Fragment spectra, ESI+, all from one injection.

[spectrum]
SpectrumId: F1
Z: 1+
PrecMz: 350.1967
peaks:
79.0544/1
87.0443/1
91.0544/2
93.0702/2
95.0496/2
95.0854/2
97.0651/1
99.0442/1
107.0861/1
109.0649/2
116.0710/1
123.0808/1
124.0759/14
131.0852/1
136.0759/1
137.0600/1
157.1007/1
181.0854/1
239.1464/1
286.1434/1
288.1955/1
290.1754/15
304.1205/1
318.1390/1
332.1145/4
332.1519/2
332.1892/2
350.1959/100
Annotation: Ion formula probably C19H28NO5+. Retention time: 239 s.
Annotated peaks: 79.0544 C6H7+; 87.0443 C4H7O2+; 91.0544 C7H7+; 93.0702 C7H9+; 95.0496 C6H7O+; 95.0854 C7H11+; 97.0651 C6H9O+; 99.0442 C5H7O2+; 107.0861 C8H11+; 109.0649 C7H9O+; 116.0710 C5H10NO2+; 123.0808 C8H11O+; 124.0759 C7H10NO+; 131.0852 C10H11+; 136.0759 C8H10NO+; 137.0600 C8H9O2+; 157.1007 C12H13+; 181.0854 C10H13O3+; 286.1434 C17H20NO3+ (C2H8O2 lost); 288.1955 C18H26NO2+ (CH2O3 lost); 290.1754 C17H24NO3+ (C2H4O2 lost); 350.1959 C19H28NO5+ precursor

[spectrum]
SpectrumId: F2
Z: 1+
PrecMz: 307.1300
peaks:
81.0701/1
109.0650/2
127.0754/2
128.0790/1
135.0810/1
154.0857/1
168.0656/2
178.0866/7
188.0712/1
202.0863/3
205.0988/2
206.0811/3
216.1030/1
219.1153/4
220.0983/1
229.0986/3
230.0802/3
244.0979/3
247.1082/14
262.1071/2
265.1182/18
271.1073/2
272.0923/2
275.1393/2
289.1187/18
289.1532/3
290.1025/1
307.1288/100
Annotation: Likely formula C15H18N2O5 ([M+H]+, ion C15H19N2O5+). Retention time: 241 s.
Annotated peaks: 81.0701 C6H9+; 109.0650 C7H9O+; 127.0754 C7H11O2+; 135.0810 C9H11O+; 154.0857 C8H12NO2+; 168.0656 C8H10NO3+; 178.0866 C10H12NO2+; 188.0712 C11H10NO2+; 202.0863 C12H12NO2+; 206.0811 C11H12NO3+; 216.1030 C13H14NO2+ (C2H5NO3 lost); 244.0979 C14H14NO3+ (CH5NO2 lost); 247.1082 C13H15N2O3+ (C2H4O2 lost); 262.1071 C14H16NO4+ (CH3NO lost); 265.1182 C13H17N2O4+ (C2H2O lost); 271.1073 C15H15N2O3+ (2 H2O lost); 272.0923 C15H14NO4+ (H2O + NH3 lost); 289.1187 C15H17N2O4+ (H2O lost); 290.1025 C15H16NO5+ (NH3 lost); 307.1288 C15H19N2O5+ precursor

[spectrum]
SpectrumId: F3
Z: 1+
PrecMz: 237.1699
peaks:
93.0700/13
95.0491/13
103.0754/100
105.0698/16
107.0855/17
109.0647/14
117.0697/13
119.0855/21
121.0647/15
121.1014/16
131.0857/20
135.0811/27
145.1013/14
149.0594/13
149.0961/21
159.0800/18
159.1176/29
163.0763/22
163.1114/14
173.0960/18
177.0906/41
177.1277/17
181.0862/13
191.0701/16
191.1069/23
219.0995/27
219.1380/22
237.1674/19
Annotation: The ion is C11H25O5+. This scan alone may not settle the call. Retention time: 242 s.

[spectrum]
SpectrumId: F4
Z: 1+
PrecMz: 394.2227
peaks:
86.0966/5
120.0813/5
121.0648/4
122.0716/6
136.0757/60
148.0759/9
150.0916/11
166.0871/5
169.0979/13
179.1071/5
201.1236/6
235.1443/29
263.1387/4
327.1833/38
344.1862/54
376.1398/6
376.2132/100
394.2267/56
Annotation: Neutral losses: H2O to 376.2132. Low-mass fragments fit 150.0916 C9H12NO+, 136.0757 C8H10NO+, 122.0716 C6H8N3+. Formula candidates: C22H28N5O2+ 0.41. Retention time: 250 s.

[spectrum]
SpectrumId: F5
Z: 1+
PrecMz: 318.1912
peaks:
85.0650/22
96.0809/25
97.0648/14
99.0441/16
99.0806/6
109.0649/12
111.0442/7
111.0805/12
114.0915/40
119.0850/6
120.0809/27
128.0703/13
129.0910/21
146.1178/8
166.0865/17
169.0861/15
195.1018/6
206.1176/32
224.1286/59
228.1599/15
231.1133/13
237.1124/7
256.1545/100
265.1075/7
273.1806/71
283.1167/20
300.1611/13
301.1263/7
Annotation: Ion formula probably C15H28NO6+. The call may need more than this one scan. Retention time: 251 s.
Annotated peaks: 85.0650 C5H9O+; 97.0648 C6H9O+; 99.0441 C5H7O2+; 99.0806 C6H11O+; 109.0649 C7H9O+; 111.0442 C6H7O2+; 111.0805 C7H11O+; 119.0850 C9H11+; 129.0910 C7H13O2+; 166.0865 C9H12NO2+; 169.0861 C9H13O3+; 206.1176 C12H16NO2+; 224.1286 C12H18NO3+ (C3H10O3 lost); 228.1599 C12H22NO3+ (C3H6O3 lost); 237.1124 C13H17O4+ (C2H11NO2 lost); 256.1545 C13H22NO4+ (C2H6O2 lost)

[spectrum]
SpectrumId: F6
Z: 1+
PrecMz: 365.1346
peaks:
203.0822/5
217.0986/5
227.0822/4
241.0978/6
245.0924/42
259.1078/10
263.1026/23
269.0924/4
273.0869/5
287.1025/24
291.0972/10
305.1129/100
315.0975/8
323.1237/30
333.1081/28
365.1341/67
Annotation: Likely formula C17H20N2O7 ([M+H]+, ion C17H21N2O7+). Retention time: 251 s.
Annotated peaks: 203.0822 C11H11N2O2+; 227.0822 C13H11N2O2+; 241.0978 C14H13N2O2+; 245.0924 C13H13N2O3+; 259.1078 C14H15N2O3+; 263.1026 C13H15N2O4+; 269.0924 C15H13N2O3+ (C2H8O4 lost); 273.0869 C14H13N2O4+ (C3H8O3 lost); 287.1025 C15H15N2O4+ (C2H6O3 lost); 291.0972 C14H15N2O5+ (C3H6O2 lost); 305.1129 C15H17N2O5+ (C2H4O2 lost); 315.0975 C16H15N2O5+ (CH6O2 lost); 323.1237 C15H19N2O6+ (C2H2O lost); 333.1081 C16H17N2O6+ (CH4O lost); 365.1341 C17H21N2O7+ precursor

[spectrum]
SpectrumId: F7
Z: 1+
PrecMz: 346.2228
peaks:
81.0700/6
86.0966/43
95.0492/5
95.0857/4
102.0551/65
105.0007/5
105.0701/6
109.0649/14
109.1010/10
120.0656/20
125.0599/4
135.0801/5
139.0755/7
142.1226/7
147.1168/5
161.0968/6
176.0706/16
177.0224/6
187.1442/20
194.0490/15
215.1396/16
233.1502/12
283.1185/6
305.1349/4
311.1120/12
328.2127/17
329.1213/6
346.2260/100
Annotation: Neutral losses: H2O to 328.2127. Formula candidates: C17H32NO6+ 0.85. If right, neutral C17H31NO6, [M+H]+. Under C17H32NO6+: main product ions: 328.2127 C17H30NO5+, 176.0706 C10H10NO2+, 161.0968 C11H13O+, 147.1168 C11H15+, 142.1226 C8H16NO+, 139.0755 C8H11O2+, 135.0801 C9H11O+, 125.0599 C7H9O2+, 120.0656 C4H10NO3+, 109.1010 C8H13+, 109.0649 C7H9O+, 105.0701 C8H9+, 102.0551 C4H8NO2+, 95.0857 C7H11+, 95.0492 C6H7O+, 86.0966 C5H12N+, 81.0700 C6H9+. Retention time: 259 s.

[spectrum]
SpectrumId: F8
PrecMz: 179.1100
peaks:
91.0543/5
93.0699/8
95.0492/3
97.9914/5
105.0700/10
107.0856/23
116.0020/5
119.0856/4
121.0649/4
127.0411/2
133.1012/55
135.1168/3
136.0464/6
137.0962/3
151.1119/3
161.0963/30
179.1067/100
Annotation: Not annotated. Retention time: 269 s.

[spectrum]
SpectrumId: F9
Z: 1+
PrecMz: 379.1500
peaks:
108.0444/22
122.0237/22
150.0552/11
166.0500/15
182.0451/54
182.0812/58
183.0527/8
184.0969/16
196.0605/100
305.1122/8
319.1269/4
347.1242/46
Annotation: Likely formula C18H22N2O7 ([M+H]+, ion C18H23N2O7+). Retention time: 275 s.
Annotated peaks: 108.0444 C6H6NO+; 122.0237 C6H4NO2+; 150.0552 C8H8NO2+; 166.0500 C8H8NO3+; 182.0451 C8H8NO4+; 182.0812 C9H12NO3+; 184.0969 C9H14NO3+; 196.0605 C9H10NO4+; 305.1122 C15H17N2O5+ (C3H6O2 lost); 347.1242 C17H19N2O6+ (CH4O lost)

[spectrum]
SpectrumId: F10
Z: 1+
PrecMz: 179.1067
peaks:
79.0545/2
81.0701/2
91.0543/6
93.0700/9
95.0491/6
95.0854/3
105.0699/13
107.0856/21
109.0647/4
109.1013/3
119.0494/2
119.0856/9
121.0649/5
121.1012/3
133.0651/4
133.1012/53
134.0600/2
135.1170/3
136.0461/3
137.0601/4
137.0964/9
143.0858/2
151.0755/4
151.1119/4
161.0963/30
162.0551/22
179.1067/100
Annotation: Likely formula C11H14O2 ([M+H]+, ion C11H15O2+). Retention time: 282 s.
Annotated peaks: 79.0545 C6H7+; 81.0701 C6H9+ (C5H6O2 lost); 91.0543 C7H7+ (C4H8O2 lost); 93.0700 C7H9+ (C4H6O2 lost); 95.0491 C6H7O+ (C5H8O lost); 95.0854 C7H11+ (C4H4O2 lost); 105.0699 C8H9+ (C3H6O2 lost); 107.0856 C8H11+ (C3H4O2 lost); 109.0647 C7H9O+ (C4H6O lost); 109.1013 C8H13+ (C3H2O2 lost); 119.0494 C8H7O+ (C3H8O lost); 119.0856 C9H11+ (C2H4O2 lost); 121.0649 C8H9O+ (C3H6O lost); 121.1012 C9H13+ (C2H2O2 lost); 133.0651 C9H9O+ (C2H6O lost); 133.1012 C10H13+ (CH2O2 lost); 135.1170 C10H15+ (CO2 lost); 137.0601 C8H9O2+ (C3H6 lost); 137.0964 C9H13O+ (C2H2O lost); 143.0858 C11H11+ (2 H2O lost); 151.0755 C9H11O2+ (C2H4 lost); 151.1119 C10H15O+ (CO lost); 161.0963 C11H13O+ (H2O lost); 179.1067 C11H15O2+ precursor
Chance of each structure: 0.19 Loliolide, CC1(C)CC(O)CC2(C)OC(=O)C=C12 as [M+H-H2O]+; 0.04 4a,7-dimethyl-6,8a-dihydro-5H-chromen-2-one, CC1=CC2OC(=O)C=CC2(C)CC1 as [M+H]+; 0.77 not listed

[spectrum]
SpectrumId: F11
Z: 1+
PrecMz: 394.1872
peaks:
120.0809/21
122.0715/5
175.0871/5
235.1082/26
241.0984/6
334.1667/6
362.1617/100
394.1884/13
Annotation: Ion formula probably C21H24N5O3+. Retention time: 284 s.
Annotated peaks: 120.0809 C8H10N+; 122.0715 C6H8N3+; 175.0871 C10H11N2O+; 235.1082 C12H15N2O3+; 241.0984 C14H13N2O2+; 334.1667 C19H20N5O+ (C2H4O2 lost); 362.1617 C20H20N5O2+ (CH4O lost); 394.1884 C21H24N5O3+ precursor

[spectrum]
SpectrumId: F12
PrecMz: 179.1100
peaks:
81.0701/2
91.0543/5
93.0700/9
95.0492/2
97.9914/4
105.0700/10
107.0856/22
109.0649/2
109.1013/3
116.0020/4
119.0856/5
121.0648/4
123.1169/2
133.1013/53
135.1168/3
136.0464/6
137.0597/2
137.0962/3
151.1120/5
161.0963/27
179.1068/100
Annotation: Unassigned. Retention time: 294 s.

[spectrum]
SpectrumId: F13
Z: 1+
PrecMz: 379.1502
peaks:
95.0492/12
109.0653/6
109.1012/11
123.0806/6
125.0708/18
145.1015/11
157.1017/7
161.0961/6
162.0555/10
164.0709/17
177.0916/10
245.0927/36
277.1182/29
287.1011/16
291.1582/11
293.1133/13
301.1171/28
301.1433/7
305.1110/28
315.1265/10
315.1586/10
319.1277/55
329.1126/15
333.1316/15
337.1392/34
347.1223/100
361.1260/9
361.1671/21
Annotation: Likely formula C18H22N2O7 ([M+H]+, ion C18H23N2O7+). This scan alone may not settle the call. Retention time: 318 s.
Annotated peaks: 95.0492 C6H7O+; 109.0653 C7H9O+; 109.1012 C8H13+; 123.0806 C8H11O+; 125.0708 C6H9N2O+; 145.1015 C11H13+; 157.1017 C12H13+; 161.0961 C11H13O+; 162.0555 C9H8NO2+; 164.0709 C9H10NO2+; 177.0916 C11H13O2+; 245.0927 C13H13N2O3+; 277.1182 C14H17N2O4+; 287.1011 C12H17NO7+•; 291.1582 C17H23O4+ (CN2O3 lost); 293.1133 C14H17N2O5+ (C4H6O2 lost); 301.1171 C13H19NO7+•; 329.1126 C17H17N2O5+ (CH6O2 lost); 337.1392 C16H21N2O6+ (C2H2O lost)

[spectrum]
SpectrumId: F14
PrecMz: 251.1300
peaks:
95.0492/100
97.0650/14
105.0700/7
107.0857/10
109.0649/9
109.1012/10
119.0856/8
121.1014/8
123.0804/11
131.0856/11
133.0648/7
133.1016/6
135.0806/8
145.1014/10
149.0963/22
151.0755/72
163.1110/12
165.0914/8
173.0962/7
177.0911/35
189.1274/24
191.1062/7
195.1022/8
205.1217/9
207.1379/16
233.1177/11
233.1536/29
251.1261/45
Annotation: Low-mass fragments fit 165.0914 C10H13O2+, 149.0963 C10H13O+, 145.1014 C11H13+, 133.1016 C10H13+, 131.0856 C10H11+, 121.1014 C9H13+, 119.0856 C9H11+, 109.1012 C8H13+, 107.0857 C8H11+, 105.0700 C8H9+. Retention time: 320 s.

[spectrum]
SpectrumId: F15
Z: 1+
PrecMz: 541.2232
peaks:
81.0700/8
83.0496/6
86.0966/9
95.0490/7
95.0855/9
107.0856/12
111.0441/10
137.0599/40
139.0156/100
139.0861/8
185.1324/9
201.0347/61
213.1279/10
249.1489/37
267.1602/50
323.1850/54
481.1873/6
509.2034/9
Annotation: Low-mass fragments fit 111.0441 C6H7O2+, 107.0856 C8H11+, 95.0855 C7H11+, 95.0490 C6H7O+, 86.0966 C5H12N+, 83.0496 C5H7O+, 81.0700 C6H9+. Retention time: 331 s.

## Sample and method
Species: Pseudo-nitzschia hasleana
Acquired on: Q-Exactive
Material: culture dissolved organic matter
Extract: unfiltered
Study: Pseudonitzschia Metabolomes
